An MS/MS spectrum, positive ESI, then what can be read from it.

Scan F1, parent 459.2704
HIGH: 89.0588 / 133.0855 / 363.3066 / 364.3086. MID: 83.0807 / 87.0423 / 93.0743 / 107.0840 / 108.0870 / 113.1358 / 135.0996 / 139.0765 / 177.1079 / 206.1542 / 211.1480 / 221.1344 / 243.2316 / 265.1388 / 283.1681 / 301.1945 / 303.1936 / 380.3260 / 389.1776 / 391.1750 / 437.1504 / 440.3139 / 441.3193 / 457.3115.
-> Best ion formula, uncertain: C20H44O9P+. Much of the strong signal is not assigned to this ion. Retention 5.6 min.

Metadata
Source: Homo sapiens
Mass spectrometer: maXis
Preparation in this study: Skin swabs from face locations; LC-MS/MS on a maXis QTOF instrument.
Treatment: Colgate facial cleanser
Material: facial skin swab
Time: day 14, 24 hours after use
Data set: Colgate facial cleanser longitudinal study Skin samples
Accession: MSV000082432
